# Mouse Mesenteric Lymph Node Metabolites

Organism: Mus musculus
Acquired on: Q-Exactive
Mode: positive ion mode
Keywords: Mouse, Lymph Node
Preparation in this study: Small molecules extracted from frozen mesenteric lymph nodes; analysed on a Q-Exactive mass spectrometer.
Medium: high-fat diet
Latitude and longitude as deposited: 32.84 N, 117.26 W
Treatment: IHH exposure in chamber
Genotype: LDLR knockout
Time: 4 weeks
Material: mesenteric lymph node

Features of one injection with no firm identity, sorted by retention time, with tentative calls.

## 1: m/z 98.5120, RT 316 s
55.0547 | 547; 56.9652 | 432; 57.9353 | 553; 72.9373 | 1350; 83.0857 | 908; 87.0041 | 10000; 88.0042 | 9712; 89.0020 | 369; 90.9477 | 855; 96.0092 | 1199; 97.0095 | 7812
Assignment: No confident formula. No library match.

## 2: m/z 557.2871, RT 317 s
67.0546 | 4504 = C5H7+; 79.0544 | 4231 = C6H7+; 81.0700 | 3882 = C6H9+; 91.0542 | 4788 = C7H7+; 93.0699 | 5068 = C7H9+; 95.0855 | 3169 = C7H11+; 98.9841 | 10000 = H4O4P+; 104.1069 | 2402; 105.0699 | 3647 = C8H9+; 107.0855 | 2412 = C8H11+; 117.0699 | 2378 = C9H9+; 119.0856 | 3655 = C9H11+; 131.0857 | 3784 = C10H11+; 133.1013 | 2512 = C10H13+; 145.1013 | 3037 = C11H13+; 155.0104 | 8374 = C3H8O5P+; 173.0211 | 3301 = C3H10O6P+; 385.2735 | 4443
Assignment: A weak lead: LPG 22:6, C28H45O9P, [M+H]+. Estimated probability 0.63.

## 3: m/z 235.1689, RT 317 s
57.0703 | 1903 = C4H9+ (*C(C)(C)C); 81.0707 | 129 = C6H9+; 83.0862 | 85; 123.0455 | 153; 172.9799 | 124; 179.1067 | 2537 = C11H15O2+ (*c1cc(C=O)cc(C(C)(C)C)c1O); 180.1099 | 320; 235.1691 | 10000 = C15H23O2+ precursor
Assignment: [M+H]+ of C15H22O2, probably 3,5-Ditert-butyl-4-hydroxybenzaldehyde, CC(C)(C)c1cc(C=O)cc(C(C)(C)C)c1O. Estimated probability 0.87.
Structure candidates for C15H22O2 [M+H]+, most likely first: 87% 3,5-Ditert-butyl-4-hydroxybenzaldehyde, CC(C)(C)c1cc(C=O)cc(C(C)(C)C)c1O; 6% 3,5-Di-tert-butylsalicylaldehyde, CC(C)(C)c1cc(C=O)c(O)c(C(C)(C)C)c1; 7% not listed

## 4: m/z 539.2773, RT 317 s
67.0546 | 2111 = C5H7+; 79.0544 | 1730 = C6H7+; 81.0700 | 1992 = C6H9+; 91.0540 | 1851 = C7H7+; 93.0699 | 2007 = C7H9+; 95.0855 | 1924 = C7H11+; 98.9842 | 6089 = H4O4P+; 104.1069 | 2258; 105.0700 | 1742 = C8H9+; 119.0857 | 1768 = C9H11+; 131.0857 | 2676 = C10H11+; 133.1013 | 1672 = C10H13+; 145.1012 | 2324 = C11H13+; 155.0105 | 10000 = C3H8O5P+; 171.1168 | 1956 = C13H15+; 184.0734 | 2515 = C9H12O4+•; 293.2258 | 1852; 311.2358 | 2327
Assignment: A weak lead: LPG 22:6, C28H45O9P, [M+H-H2O]+. This ion alone may not settle the call. Estimated probability 0.54.

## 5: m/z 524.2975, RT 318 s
60.0812 | 548 = C3H10N+; 69.0701 | 564 = C5H9+; 81.0699 | 528 = C6H9+; 86.0964 | 1957 = C5H12N+; 88.0393 | 2952 = C3H6NO2+; 95.0855 | 667 = C7H11+; 98.9841 | 557 = H4O4P+; 104.1069 | 9746 = C5H14NO+; 105.1103 | 2494; 106.0498 | 1617 = C3H8NO3+; 124.9999 | 748 = C2H6O4P+; 155.0103 | 1516 = C3H8O5P+; 184.0734 | 10000 = C5H15NO4P+; 185.0770 | 2761; 186.0778 | 757; 265.2520 | 573 = C18H33O+; 339.2890 | 3484 = C21H39O3+; 340.2925 | 1095
Assignment: Probably LPS 18:1, C24H46NO9P, as [M+H]+. Estimated probability 0.90.

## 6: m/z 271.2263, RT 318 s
57.0703 | 3875 = C4H9+; 62.0605 | 10000; 69.0701 | 2076 = C5H9+; 71.0859 | 2083 = C5H11+; 81.0700 | 2023 = C6H9+; 83.0864 | 1788 = C6H11+; 85.1021 | 1865 = C6H13+; 95.0855 | 2581 = C7H11+; 97.1011 | 1843 = C7H13+; 109.1012 | 2300 = C8H13+; 113.0962 | 1490 = C7H13O+; 123.1169 | 1255 = C9H15+; 127.1135 | 1606; 167.0730 | 1451; 180.0809 | 2937; 181.0913 | 1906; 217.1985 | 1649; 271.2274 | 1217 = C16H31O3+ precursor
Assignment: Likely formula C16H30O3 ([M+H]+, ion C16H31O3+). Class: Fatty Acyls. Estimated probability 0.89.
Structure candidates for C16H30O3 [M+H]+, most likely first: 30% 10-keto palmitic acid, CCCCCCC(=O)CCCCCCCCC(=O)O; 70% not listed

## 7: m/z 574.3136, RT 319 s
60.0448 | 1631 = C2H6NO+; 67.0546 | 2175 = C5H7+; 79.0544 | 1649 = C6H7+; 81.0700 | 3064 = C6H9+; 88.0393 | 10000 = C3H6NO2+; 91.0542 | 1960 = C7H7+; 93.0699 | 2446 = C7H9+; 95.0854 | 2576 = C7H11+; 98.9842 | 3708 = H4O4P+; 104.1070 | 4026 = C5H14NO+; 105.0700 | 1831 = C8H9+; 106.0499 | 6455 = C3H8NO3+; 119.0856 | 1719 = C9H11+; 121.1012 | 1906 = C9H13+; 155.0104 | 1851 = C3H8O5P+; 173.0236 | 2069; 184.0734 | 4763 = C5H15NO4P+; 389.3050 | 5034 = C25H41O3+
Assignment: A weak lead: LPS 22:4, C28H48NO9P, [M+H]+. Estimated probability 0.69.

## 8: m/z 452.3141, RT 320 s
57.0704 | 765 = C4H9+; 60.0812 | 1456 = C3H10N+; 69.0702 | 1340 = C5H9+; 81.0699 | 718 = C6H9+; 83.0856 | 1226 = C6H11+; 84.0809 | 641 = C5H10N+; 85.0285 | 10000 = C4H5O2+; 95.0855 | 695 = C7H11+; 97.1012 | 1110 = C7H13+; 98.9842 | 2089 = C2H4KO2+; 127.0156 | 1648 = C4H8KO2+; 155.0106 | 841 = C5H8KO3+; 280.2993 | 8311 = C19H38N+; 281.3026 | 1987; 298.3096 | 4231 = C19H40NO+; 299.3128 | 864; 434.3036 | 1580 = C24H45KNO3+; 452.3127 | 2283 = C24H47KNO4+ precursor
Assignment: Probably CAR 17:0, C24H47NO4, as [M+K]+. This ion alone may not settle the call. Estimated probability 0.77.

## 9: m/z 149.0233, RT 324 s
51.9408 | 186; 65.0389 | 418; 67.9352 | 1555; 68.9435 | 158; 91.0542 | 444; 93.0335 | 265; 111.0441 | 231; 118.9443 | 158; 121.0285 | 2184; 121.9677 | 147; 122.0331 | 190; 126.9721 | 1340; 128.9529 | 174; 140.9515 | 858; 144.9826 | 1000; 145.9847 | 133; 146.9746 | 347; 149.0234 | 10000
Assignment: Composition C8H5O3+; not identified further. May be an in-source fragment.

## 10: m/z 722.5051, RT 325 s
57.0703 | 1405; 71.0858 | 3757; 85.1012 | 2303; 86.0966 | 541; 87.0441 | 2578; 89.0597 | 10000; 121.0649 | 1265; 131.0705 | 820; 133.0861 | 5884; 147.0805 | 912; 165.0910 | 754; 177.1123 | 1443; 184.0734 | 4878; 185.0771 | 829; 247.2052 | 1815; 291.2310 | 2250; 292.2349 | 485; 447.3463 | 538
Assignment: By mass alone: 89.0597 C4H9O2+, 87.0441 C4H7O2+, 86.0966 C5H12N+, 85.1012 C6H13+, 71.0858 C5H11+, 57.0703 C4H9+. Often a marker: 89.0597 (polyethylene glycol unit); isomers are possible. No confident formula. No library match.

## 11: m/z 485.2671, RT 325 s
57.0703 | 4312 = C4H9+; 71.0858 | 4470 = C5H11+; 81.0700 | 2664 = C6H9+; 85.1012 | 2275 = C6H13+; 89.0597 | 10000; 95.0855 | 2893 = C7H11+; 98.9841 | 7725 = H4O4P+; 127.0156 | 6646 = C2H8O4P+; 131.0856 | 2267 = C10H11+; 133.0860 | 4331; 155.0104 | 7622 = C3H8O5P+; 183.0418 | 6758 = C5H12O5P+; 201.0523 | 2157 = C5H14O6P+; 285.2202 | 2208 = C20H29O+; 313.2728 | 6426 = C19H37O3+; 341.3049 | 2404; 343.3110 | 5361; 359.2572 | 2174 = C23H35O3+
Assignment: [M+H]+ of C25H41O7P; a weak lead is CCC=CCC=CCC=CCC=CCC=CCCCC(=O)OCC(O)COP(=O)(O)OCC or something close to it. Estimated probability 0.56.
Structure candidates for C25H41O7P [M+H]+, most likely first: 56% CCC=CCC=CCC=CCC=CCC=CCCCC(=O)OCC(O)COP(=O)(O)OCC; 3% CCC=CCC=CCC=CCC=CCC=CCCCC(=O)OC(CO)COP(=O)(O)OCC (in silico); 41% not listed

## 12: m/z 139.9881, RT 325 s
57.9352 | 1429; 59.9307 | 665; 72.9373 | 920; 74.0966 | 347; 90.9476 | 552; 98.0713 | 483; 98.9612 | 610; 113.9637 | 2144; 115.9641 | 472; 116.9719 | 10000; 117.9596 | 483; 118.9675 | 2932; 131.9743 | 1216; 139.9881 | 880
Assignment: Reads as inorganic or metal-containing ion. Estimated probability 0.80.

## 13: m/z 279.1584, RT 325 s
57.0703 | 1024 = C4H9+; 81.0700 | 468 = C6H9+; 95.0855 | 465 = C7H11+; 109.1012 | 302; 149.0233 | 10000 = C8H5O3+; 150.0267 | 1023
Assignment: [M+H]+ of C16H22O4; a weak lead is Dibutyl phthalate, CCCCOC(=O)c1ccccc1C(=O)OCCCC or something close to it. Class: Benzene and substituted derivatives. Estimated probability 0.67.
Structure candidates for C16H22O4 [M+H]+, most likely first: 67% Dibutyl phthalate, CCCCOC(=O)c1ccccc1C(=O)OCCCC; 8% Diisobutyl phthalate, CC(C)COC(=O)c1ccccc1C(=O)OCC(C)C; 25% not listed

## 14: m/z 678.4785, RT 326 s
57.0703 | 1544 = C4H9+; 71.0858 | 3425 = C5H11+; 85.1012 | 2117 = C6H13+; 87.0441 | 1857 = C4H7O2+; 89.0597 | 10000 = C4H9O2+; 90.0629 | 471; 121.0649 | 1566 = C8H9O+; 131.0704 | 767 = C6H11O3+; 133.0860 | 6079 = C6H13O3+; 147.0806 | 981 = C10H11O+; 149.0961 | 488 = C10H13O+; 165.0910 | 886 = C10H13O2+; 177.1123 | 1642 = C8H17O4+; 184.0734 | 2668 = C9H12O4+•; 247.2052 | 1765 = C17H27O+; 291.2310 | 2234 = C19H31O2+; 292.2344 | 488; 447.3471 | 637
Assignment: [M+NH4]+ of C35H64O11; a weak lead is CC(C)CCCCCCc1ccc(OCCOCCOCCOCCOCCOCCOCCOCCOCCOCCO)cc1 or something close to it. Class: Phenol ethers. Estimated probability 0.52.
Structure candidates for C35H64O11 [M+NH4]+, most likely first: 29% CCCCCCCCCc1ccc(OCCOCCOCCOCCOCCOCCOCCOCCOCCOCCO)cc1; 14% CCCCCCC(C)(C)c1ccc(OCCOCCOCCOCCOCCOCCOCCOCCOCCOCCO)cc1; 6% CC(C)C(C)CC(C)(C)c1ccc(OCCOCCOCCOCCOCCOCCOCCOCCOCCOCCO)cc1; 3% CC(C)CCCCCCc1ccc(OCCOCCOCCOCCOCCOCCOCCOCCOCCOCCO)cc1; 48% not listed

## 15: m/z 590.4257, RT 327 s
57.0703 | 1427 = C4H9+; 71.0858 | 3528 = C5H11+; 85.1012 | 2126 = C6H13+; 87.0440 | 1282 = C4H7O2+; 89.0597 | 10000; 121.0649 | 2151 = C8H9O+; 131.0704 | 565 = C6H11O3+; 133.0861 | 6436; 147.0805 | 958 = C10H11O+; 165.0911 | 1636 = C10H13O2+; 177.1123 | 1545; 209.1172 | 554 = C12H17O3+; 247.2051 | 1711 = C17H27O+; 291.2311 | 2507 = C19H31O2+; 292.2344 | 631; 447.2601 | 468 = C22H39O9+; 447.3465 | 511 = C28H47O4+; 573.3994 | 485 = C31H57O9+
Assignment: [M+NH4]+ of C31H56O9; a weak lead is CCCCCCCCCc1ccc(OCCOCCOCCOCCOCCOCCOCCOCCO)cc1 or something close to it. Class: Phenol ethers. Estimated probability 0.53.
Structure candidates for C31H56O9 [M+NH4]+, most likely first: 42% CCCCCCCCCc1ccc(OCCOCCOCCOCCOCCOCCOCCOCCO)cc1; 7% CCCCCCC(C)(C)c1ccc(OCCOCCOCCOCCOCCOCCOCCOCCO)cc1; 3% CCC(C)CCC(CC)c1ccc(OCCOCCOCCOCCOCCOCCOCCOCCO)cc1; 48% not listed

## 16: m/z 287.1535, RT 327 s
180.0808 | 10000 = C13H10N+; 181.0882 | 7026 = C13H11N+•; 182.0925 | 1310; 183.1045 | 1089 = C13H13N+•; 195.0917 | 394; 197.1075 | 1228 = C13H13N2+; 198.1153 | 8833 = C13H14N2+•; 287.1535 | 1650 = C20H19N2+ precursor
Assignment: Best ion formula, uncertain: C20H19N2+. Estimated probability 0.72.

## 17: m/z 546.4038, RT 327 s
57.0703 | 620 = C4H9+; 71.0858 | 1208 = C5H11+; 85.1012 | 768 = C6H13+; 86.0965 | 1538; 89.0597 | 2825; 104.1070 | 10000; 105.1103 | 652; 121.0648 | 945 = C8H9O+; 133.0860 | 1868; 146.9818 | 1685; 165.0911 | 578 = C10H13O2+; 177.1124 | 481; 184.0735 | 368; 247.2052 | 555 = C17H27O+; 291.2311 | 628 = C19H31O2+; 341.3047 | 597 = C21H41O3+; 487.2798 | 2769; 488.2832 | 878
Assignment: Best ion formula, uncertain: C29H56NO8+. Estimated probability 0.76.

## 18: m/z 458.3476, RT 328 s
57.0703 | 2140 = C4H9+; 71.0858 | 4961 = C5H11+; 85.1012 | 3179 = C6H13+; 89.0597 | 10000; 93.0698 | 751 = C7H9+; 121.0649 | 7690 = C8H9O+; 122.0683 | 794; 133.0861 | 6992; 147.0805 | 1011 = C10H11O+; 165.0910 | 5117 = C10H13O2+; 177.1122 | 1070; 209.1172 | 2159 = C12H17O3+; 247.2052 | 1832 = C17H27O+; 291.2311 | 1775; 315.1796 | 8174 = C16H27O6+; 316.1830 | 2013; 441.3214 | 1874 = C25H45O6+; 442.3253 | 698
Assignment: [M+NH4]+ of C25H44O6; a weak lead is CCCCCCCCCc1ccc(OCCOCCOCCOCCOCCO)cc1 or something close to it. Class: Benzene and substituted derivatives. Estimated probability 0.51.
Structure candidates for C25H44O6 [M+NH4]+, most likely first: 28% CCCCCCC(C)(C)c1ccc(OCCOCCOCCOCCOCCO)cc1; 14% CCCCCCCCCc1ccc(OCCOCCOCCOCCOCCO)cc1; 58% not listed

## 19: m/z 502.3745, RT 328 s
57.0704 | 1736 = C4H9+; 71.0858 | 3630 = C5H11+; 85.1012 | 2427 = C6H13+; 87.0441 | 689 = C4H7O2+; 89.0597 | 10000; 121.0649 | 4707 = C8H9O+; 133.0861 | 6294; 147.0805 | 1038 = C10H11O+; 165.0911 | 3311 = C10H13O2+; 177.1123 | 1663; 209.1174 | 1104 = C12H17O3+; 247.2053 | 1743 = C17H27O+; 291.2311 | 2522; 292.2347 | 610; 359.2062 | 3416 = C18H31O7+; 360.2096 | 751; 485.3476 | 1621 = C27H49O7+; 486.3526 | 589
Assignment: [M+NH4]+ of C27H48O7; a weak lead is CCCCCCCCCc1ccc(OCCOCCOCCOCCOCCOCCO)cc1 or something close to it. Class: Benzene and substituted derivatives. Estimated probability 0.51.
Structure candidates for C27H48O7 [M+NH4]+, most likely first: 21% CCCCCCC(C)(C)c1ccc(OCCOCCOCCOCCOCCOCCO)cc1; 14% CCCCCCCCCc1ccc(OCCOCCOCCOCCOCCOCCO)cc1; 65% not listed

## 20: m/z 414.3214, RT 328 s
57.0703 | 2058 = C4H9+; 71.0858 | 4814 = C5H11+; 85.1012 | 3196 = C6H13+; 89.0597 | 6372; 93.0698 | 690 = C7H9+; 119.0856 | 1871 = C9H11+; 121.0649 | 7339 = C8H9O+; 122.0682 | 709; 126.0220 | 1043; 133.0861 | 3225; 147.0806 | 552 = C10H11O+; 165.0910 | 4739 = C10H13O2+; 177.1124 | 628; 184.0734 | 591; 209.1172 | 1140 = C12H17O3+; 271.1534 | 10000 = C14H23O5+; 272.1566 | 1888; 397.2951 | 793 = C23H41O5+
Assignment: [M+NH4]+ of C23H40O5; a weak lead is nonoxynol 4, CCCCCCCCCc1ccc(OCCOCCOCCOCCO)cc1 or something close to it. Estimated probability 0.51.
Structure candidates for C23H40O5 [M+NH4]+, most likely first: 30% CCCCCCC(C)(C)c1ccc(OCCOCCOCCOCCO)cc1; 19% nonoxynol 4, CCCCCCCCCc1ccc(OCCOCCOCCOCCO)cc1; 51% not listed

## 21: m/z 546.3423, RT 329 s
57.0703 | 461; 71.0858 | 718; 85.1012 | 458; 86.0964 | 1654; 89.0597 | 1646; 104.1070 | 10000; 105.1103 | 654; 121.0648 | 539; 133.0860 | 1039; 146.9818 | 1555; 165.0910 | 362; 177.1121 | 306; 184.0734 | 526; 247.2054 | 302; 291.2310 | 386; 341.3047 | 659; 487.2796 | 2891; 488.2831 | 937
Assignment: By mass alone: 104.1070 C5H14NO+, 89.0597 C4H9O2+, 86.0964 C5H12N+, 71.0858 C5H11+. Often a marker: 104.1070 (choline), 89.0597 (polyethylene glycol unit); isomers are possible. No confident formula. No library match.

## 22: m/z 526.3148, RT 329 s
57.0703 | 1858 = C4H9+; 60.0448 | 984 = C2H6NO+; 71.0858 | 1882 = C5H11+; 85.1012 | 1340 = C6H13+; 86.0965 | 1621 = C5H12N+; 88.0393 | 8037 = C3H6NO2+; 95.0855 | 1267 = C7H11+; 98.9841 | 1301 = H4O4P+; 104.1070 | 8569 = C5H14NO+; 105.1103 | 2136; 106.0499 | 4116 = C3H8NO3+; 155.0104 | 4307 = C3H8O5P+; 184.0735 | 8750 = C5H15NO4P+; 185.0770 | 2449; 341.3048 | 10000 = C21H41O3+; 342.3081 | 2991; 354.2999 | 938 = C21H40NO3+; 421.2710 | 1124 = C21H42O6P+
Assignment: A weak lead: LPS 18:0, C24H48NO9P, [M+H]+. Estimated probability 0.91.

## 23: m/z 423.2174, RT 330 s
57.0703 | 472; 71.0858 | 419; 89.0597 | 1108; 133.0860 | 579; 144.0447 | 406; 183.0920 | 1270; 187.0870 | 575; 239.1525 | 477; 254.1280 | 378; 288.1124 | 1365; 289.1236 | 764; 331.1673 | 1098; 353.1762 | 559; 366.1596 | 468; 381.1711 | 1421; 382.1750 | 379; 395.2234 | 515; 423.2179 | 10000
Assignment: Losses from the precursor: CO to 395.2234, C3H6 to 381.1711. By mass alone: 89.0597 C4H9O2+, 71.0858 C5H11+, 57.0703 C4H9+. Often a marker: 89.0597 (polyethylene glycol unit); isomers are possible. No confident formula. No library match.

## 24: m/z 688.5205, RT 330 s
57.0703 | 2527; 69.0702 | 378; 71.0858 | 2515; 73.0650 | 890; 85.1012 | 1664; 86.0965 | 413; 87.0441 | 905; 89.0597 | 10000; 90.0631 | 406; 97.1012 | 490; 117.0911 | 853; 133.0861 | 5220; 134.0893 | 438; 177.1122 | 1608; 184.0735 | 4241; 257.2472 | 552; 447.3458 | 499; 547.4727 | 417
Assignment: By mass alone: 89.0597 C4H9O2+, 87.0441 C4H7O2+, 85.1012 C6H13+, 71.0858 C5H11+, 57.0703 C4H9+. Often a marker: 89.0597 (polyethylene glycol unit); isomers are possible. No confident formula. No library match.

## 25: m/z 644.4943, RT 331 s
57.0704 | 2355 = C4H9+; 71.0858 | 2371 = C5H11+; 73.0650 | 840 = C4H9O+; 85.1012 | 1654 = C6H13+; 87.0441 | 737 = C4H7O2+; 89.0597 | 10000 = C4H9O2+; 90.0630 | 482; 97.1012 | 376; 99.1168 | 322; 107.0703 | 335; 111.1170 | 309; 117.0910 | 792 = C6H13O2+; 133.0861 | 5054 = C6H13O3+; 134.0895 | 344; 177.1123 | 1652 = C8H17O4+; 257.2472 | 587 = C16H33O2+; 301.2726 | 325; 447.3470 | 399
Assignment: [M+NH4]+ of C32H66O11; a weak lead is CCCCCCCCCCCCOCCOCCOCCOCCOCCOCCOCCOCCOCCOCCO or something close to it. Class: Organooxygen compounds. Estimated probability 0.54.
Structure candidates for C32H66O11 [M+NH4]+, most likely first: 54% CCCCCCCCCCCCOCCOCCOCCOCCOCCOCCOCCOCCOCCOCCO; 46% not listed
